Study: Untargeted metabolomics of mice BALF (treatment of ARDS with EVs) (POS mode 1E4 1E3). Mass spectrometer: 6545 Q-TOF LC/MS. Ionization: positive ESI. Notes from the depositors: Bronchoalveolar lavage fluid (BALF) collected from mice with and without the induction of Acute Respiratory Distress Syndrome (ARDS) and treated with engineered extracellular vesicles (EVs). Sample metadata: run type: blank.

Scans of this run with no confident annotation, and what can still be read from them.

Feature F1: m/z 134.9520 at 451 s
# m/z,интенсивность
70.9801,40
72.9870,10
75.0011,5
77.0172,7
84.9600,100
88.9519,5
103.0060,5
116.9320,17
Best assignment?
Reads as inorganic or metal-containing ion. Estimated probability 0.80.

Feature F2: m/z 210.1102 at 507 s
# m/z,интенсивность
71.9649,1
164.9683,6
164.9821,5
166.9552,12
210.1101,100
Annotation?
Ion formula C9H17NNaO3+; adduct and structure open. Another ion of the same compound would help confirm this.

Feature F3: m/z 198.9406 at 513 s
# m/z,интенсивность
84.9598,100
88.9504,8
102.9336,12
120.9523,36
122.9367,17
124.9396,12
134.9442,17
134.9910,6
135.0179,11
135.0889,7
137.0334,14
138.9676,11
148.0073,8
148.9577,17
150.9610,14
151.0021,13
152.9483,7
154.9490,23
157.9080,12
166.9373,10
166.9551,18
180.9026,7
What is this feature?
Losses from the precursor: CO2 to 154.9490, C2H2O3 to 124.9396.

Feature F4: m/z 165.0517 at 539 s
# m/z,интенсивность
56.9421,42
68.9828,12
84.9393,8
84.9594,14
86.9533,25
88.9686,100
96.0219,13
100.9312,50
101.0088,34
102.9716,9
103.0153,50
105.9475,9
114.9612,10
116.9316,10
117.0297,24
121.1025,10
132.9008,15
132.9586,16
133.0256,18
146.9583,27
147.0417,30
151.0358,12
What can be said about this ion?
Losses from the precursor: H2O to 147.0417, CH4O to 133.0256.

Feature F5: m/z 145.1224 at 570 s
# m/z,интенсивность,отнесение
57.0704,12,C4H9+ (loss of C4H8O2)
67.0548,45,C5H7+ (loss of C3H10O2)
68.9814,8,
69.0700,30,C5H9+ (loss of C3H8O2)
71.0459,4,
81.0698,20,C6H9+ (loss of C2H8O2)
84.9603,100,
88.0007,5,
98.9862,17,
107.0833,5,
109.1008,82,C8H13+ (loss of 2 H2O)
126.9665,4,
What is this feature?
Ion formula C8H17O2+; adduct and structure open. Another ion of the same compound would help confirm this. Estimated probability 0.94.

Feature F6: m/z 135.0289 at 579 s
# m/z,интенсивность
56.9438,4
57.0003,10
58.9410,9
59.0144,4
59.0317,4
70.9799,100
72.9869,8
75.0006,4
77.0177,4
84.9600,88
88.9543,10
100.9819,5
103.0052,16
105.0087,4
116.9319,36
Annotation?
Reads as inorganic or metal-containing ion. Estimated probability 0.80.

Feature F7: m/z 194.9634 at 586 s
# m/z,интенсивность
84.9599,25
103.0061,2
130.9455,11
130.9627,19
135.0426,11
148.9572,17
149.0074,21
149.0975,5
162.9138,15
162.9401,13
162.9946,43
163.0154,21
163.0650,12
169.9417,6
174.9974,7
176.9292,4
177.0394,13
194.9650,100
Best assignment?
Losses from the precursor: CH2O2 to 148.9572, CH2O2 + H2O to 130.9455.

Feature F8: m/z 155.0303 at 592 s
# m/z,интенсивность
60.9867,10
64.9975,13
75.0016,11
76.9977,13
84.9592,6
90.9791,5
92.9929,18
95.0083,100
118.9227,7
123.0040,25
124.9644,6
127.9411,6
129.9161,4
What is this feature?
Losses from the precursor: CH4O to 123.0040, C2H4O2 to 95.0083.

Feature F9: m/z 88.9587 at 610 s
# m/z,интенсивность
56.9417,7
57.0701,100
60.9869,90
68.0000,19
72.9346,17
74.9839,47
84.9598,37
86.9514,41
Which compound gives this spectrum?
Reads as inorganic or metal-containing ion. Estimated probability 0.80.

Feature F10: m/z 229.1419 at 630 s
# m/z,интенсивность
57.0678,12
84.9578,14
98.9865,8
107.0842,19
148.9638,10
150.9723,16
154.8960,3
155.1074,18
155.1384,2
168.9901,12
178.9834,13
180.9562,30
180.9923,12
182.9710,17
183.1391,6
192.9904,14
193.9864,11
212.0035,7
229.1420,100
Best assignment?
Ion formula C10H22NaO4+; adduct and structure open. Another ion of the same compound would help confirm this.

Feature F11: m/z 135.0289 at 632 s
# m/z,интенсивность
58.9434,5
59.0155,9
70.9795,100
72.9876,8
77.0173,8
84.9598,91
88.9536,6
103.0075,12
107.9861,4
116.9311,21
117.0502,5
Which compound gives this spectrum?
Reads as inorganic or metal-containing ion. Estimated probability 0.80.

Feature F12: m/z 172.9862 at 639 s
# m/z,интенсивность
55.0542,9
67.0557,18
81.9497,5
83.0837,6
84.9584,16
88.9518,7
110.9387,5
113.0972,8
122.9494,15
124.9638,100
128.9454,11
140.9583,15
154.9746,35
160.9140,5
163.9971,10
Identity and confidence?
Tentative formulas, best first: C4H6KO5+ (40% of fragment height). Losses from the precursor: H2O to 154.9746.

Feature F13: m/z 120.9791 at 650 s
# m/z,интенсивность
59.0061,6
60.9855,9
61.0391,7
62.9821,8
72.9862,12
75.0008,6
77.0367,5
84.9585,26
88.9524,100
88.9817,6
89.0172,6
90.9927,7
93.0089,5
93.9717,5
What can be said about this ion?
Losses from the precursor: CH4O to 88.9524, 2 H2O to 84.9585.

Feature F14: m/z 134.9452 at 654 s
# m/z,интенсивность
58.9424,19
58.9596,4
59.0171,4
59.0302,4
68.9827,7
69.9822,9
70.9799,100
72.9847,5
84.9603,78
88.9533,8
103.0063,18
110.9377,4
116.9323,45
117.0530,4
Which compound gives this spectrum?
Reads as inorganic or metal-containing ion. Estimated probability 0.80.

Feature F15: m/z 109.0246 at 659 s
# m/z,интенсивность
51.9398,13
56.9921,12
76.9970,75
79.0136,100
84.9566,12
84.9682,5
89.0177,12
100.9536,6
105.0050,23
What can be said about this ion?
Losses from the precursor: HF to 89.0177, CH2O to 79.0136, CH4O to 76.9970.

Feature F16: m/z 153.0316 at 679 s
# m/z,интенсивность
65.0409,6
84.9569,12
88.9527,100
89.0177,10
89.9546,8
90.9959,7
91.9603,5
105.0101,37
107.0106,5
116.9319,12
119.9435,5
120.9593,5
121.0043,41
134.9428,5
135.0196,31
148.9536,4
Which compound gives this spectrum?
Tentative composition C4H10O4P+. Some main peaks are unassigned, so the spectrum may be mixed.

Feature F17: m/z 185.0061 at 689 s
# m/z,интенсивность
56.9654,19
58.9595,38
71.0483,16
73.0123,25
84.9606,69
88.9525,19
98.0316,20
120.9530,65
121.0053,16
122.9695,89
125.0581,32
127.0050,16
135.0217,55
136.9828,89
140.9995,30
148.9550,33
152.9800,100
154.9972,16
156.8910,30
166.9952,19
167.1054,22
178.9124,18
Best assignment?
Losses from the precursor: H2O to 166.9952, CH4O to 152.9800.

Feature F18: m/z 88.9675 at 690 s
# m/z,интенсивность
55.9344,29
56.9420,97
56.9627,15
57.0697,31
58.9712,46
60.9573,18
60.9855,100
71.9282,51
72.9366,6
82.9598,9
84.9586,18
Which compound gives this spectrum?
Reads as inorganic or metal-containing ion. Estimated probability 0.80.

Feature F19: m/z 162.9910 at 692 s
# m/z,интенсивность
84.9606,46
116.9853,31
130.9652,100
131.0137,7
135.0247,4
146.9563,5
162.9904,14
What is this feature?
Reads as inorganic or metal-containing ion. Estimated probability 0.80.

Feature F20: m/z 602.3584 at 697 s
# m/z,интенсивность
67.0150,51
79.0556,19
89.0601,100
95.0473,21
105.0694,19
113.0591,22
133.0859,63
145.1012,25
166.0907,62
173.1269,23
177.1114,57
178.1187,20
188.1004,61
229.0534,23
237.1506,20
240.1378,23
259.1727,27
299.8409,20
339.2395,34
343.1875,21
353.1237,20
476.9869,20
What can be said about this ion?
No annotation.

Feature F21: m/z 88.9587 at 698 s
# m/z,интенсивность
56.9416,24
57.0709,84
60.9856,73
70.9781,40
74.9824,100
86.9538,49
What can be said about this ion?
Reads as inorganic or metal-containing ion. Estimated probability 0.80.

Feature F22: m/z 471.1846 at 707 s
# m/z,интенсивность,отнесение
86.0984,2,
127.0385,2,C6H7O3+
195.0640,9,
209.0481,2,
209.0648,2,C7H13O7+
213.0747,6,
272.9529,2,
281.0999,36,
299.1108,19,
367.1386,19,
370.9586,2,
385.1480,21,
408.0055,3,
439.0000,2,
471.1834,100,precursor
What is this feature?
[M+Na]+ of C20H32O11, probably CC(O)CC(=O)OC(C)CC(=O)OC(C)CC(=O)OC(C)CC(=O)OC(C)CC(=O)O. Class: Carboxylic acids and derivatives. Estimated probability 0.76.
Ranked candidates for C20H32O11 [M+Na]+: CC(O)CC(=O)OC(C)CC(=O)OC(C)CC(=O)OC(C)CC(=O)OC(C)CC(=O)O: 0.76; something else: 0.24
